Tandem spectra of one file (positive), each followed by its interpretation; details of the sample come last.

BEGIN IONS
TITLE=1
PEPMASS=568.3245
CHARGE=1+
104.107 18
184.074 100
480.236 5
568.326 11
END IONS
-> A weak lead: PC 18:1;O2, C26H50NO10P, [M+H]+. Retention time: 139 s.
Peak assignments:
m/z 568.326 C26H51NO10P+ (precursor)
m/z 480.236 C21H39NO9P+ loss of C5H12O
m/z 104.107 C5H14NO+

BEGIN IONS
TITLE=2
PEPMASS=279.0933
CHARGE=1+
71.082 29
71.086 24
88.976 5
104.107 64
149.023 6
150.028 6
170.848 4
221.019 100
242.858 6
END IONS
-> Fragments with one fitting formula: 71.086 C5H11+. No confident formula. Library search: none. Retention time: 108 s.

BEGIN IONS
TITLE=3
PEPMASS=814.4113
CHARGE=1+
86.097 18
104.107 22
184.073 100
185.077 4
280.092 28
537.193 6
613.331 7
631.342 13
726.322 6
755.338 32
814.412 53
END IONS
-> Neutral losses: C3H9N to 755.338. Fragments with one fitting formula: 104.107 C5H14NO+, 86.097 C5H12N+. Commonly read as 104.107 (choline), though other structures fit. No confident formula. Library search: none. Retention time: 73 s.

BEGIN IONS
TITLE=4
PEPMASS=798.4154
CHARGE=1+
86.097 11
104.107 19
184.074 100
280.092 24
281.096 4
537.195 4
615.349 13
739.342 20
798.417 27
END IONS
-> Neutral losses: C3H9N to 739.342. Fragments with one fitting formula: 104.107 C5H14NO+, 86.097 C5H12N+. Commonly read as 104.107 (choline), though other structures fit. No confident formula. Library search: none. Retention time: 75 s.

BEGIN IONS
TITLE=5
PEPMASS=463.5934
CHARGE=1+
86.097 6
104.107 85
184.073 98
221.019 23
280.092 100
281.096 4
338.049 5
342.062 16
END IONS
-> Fragments with one fitting formula: 104.107 C5H14NO+, 86.097 C5H12N+. Commonly read as 104.107 (choline), though other structures fit. No confident formula. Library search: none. Retention time: 78 s.

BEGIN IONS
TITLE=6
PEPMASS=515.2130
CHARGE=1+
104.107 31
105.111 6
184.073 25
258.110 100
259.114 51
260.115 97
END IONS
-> Ion formula C16H41N2O12P2+; adduct and structure open. A better scan would help confirm this. Retention time: 77 s.
Peak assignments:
m/z 258.110 C8H21NO6P+
m/z 104.107 C5H14NO+

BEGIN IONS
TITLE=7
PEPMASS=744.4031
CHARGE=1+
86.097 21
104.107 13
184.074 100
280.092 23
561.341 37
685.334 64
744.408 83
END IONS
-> Fragments with one fitting formula: 104.107 C5H14NO+, 86.097 C5H12N+. No confident formula. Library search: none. Retention time: 73 s.

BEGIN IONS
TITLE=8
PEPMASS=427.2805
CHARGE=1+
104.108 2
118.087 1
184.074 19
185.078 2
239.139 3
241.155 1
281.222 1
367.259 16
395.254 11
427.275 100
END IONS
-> Neutral losses: CH4O to 395.254, C2H4O2 to 367.259. Fragments with one fitting formula: 118.087 C5H12NO2+, 104.108 C5H14NO+. No confident formula. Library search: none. Retention time: 86 s.

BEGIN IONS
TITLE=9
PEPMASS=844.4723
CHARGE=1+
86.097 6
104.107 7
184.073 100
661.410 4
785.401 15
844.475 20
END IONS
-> Neutral losses: C3H9N to 785.401. Fragments with one fitting formula: 104.107 C5H14NO+, 86.097 C5H12N+. No confident formula. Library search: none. Retention time: 89 s.

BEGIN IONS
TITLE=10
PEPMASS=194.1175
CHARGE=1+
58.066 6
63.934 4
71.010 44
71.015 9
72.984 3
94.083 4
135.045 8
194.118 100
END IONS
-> Ion formula probably C11H16NO2+. Retention time: 112 s.

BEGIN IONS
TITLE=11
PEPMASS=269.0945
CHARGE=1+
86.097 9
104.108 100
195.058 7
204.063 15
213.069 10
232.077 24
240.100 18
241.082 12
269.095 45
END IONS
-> Fragments with one fitting formula: 104.108 C5H14NO+, 86.097 C5H12N+. Commonly read as 104.108 (choline), though other structures fit. No confident formula. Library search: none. Retention time: 76 s.

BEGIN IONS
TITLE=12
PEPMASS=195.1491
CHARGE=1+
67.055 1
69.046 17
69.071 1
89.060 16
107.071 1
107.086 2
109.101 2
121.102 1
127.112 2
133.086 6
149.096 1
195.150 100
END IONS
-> Ion formula probably C11H19N2O+. This spectrum alone may not be enough to confirm it. Retention time: 94 s.

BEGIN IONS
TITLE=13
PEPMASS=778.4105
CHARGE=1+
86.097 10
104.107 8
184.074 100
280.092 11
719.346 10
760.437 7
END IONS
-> Fragments with one fitting formula: 104.107 C5H14NO+, 86.097 C5H12N+. No confident formula. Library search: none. Retention time: 70 s.

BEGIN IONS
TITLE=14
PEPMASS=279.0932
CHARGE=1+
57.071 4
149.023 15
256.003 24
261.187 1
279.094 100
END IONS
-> Ion formula probably C18H16OP+. This spectrum alone may not be enough to confirm it. Retention time: 143 s.

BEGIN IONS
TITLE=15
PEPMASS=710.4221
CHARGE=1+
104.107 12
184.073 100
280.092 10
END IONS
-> [M+H]+ of C34H64NO12P; a weak lead is CCCCCOC(=O)CCCCCCC(=O)OCC(COP(=O)([O-])OCC[N+](C)(C)C)OC(=O)CCCCCCC(=O)OCCCCC or something close to it. Likely class: Glycerophospholipids. Retention time: 78 s.
Possible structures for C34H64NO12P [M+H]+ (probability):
0.13 CCCCCOC(=O)CCCCCCC(=O)OCC(COP(=O)([O-])OCC[N+](C)(C)C)OC(=O)CCCCCCC(=O)OCCCCC
0.03 CCCCCCCCOC(=O)CCCCCCCC(=O)OCC(COP(=O)([O-])OCC[N+](C)(C)C)OC(=O)CCCCCCCC(=O)O (in silico)
0.84 other
Peak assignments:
m/z 104.107 C5H14NO+

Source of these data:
Instrument: Q Exactive
Preparation in this study: Mouse whole brain chloroform lipid extract diluted 3x; reverse phase LC, Q Exactive, positive electrospray, MS/MS with inclusion list at several collision energies.
Method: reverse phase LC, Q Exactive, positive mode
Material: lipid standard mix
Run type: standard
Project: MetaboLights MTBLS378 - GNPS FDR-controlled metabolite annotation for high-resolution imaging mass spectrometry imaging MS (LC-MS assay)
Keywords: GNPS Metabolomics MetaboLights
Accession: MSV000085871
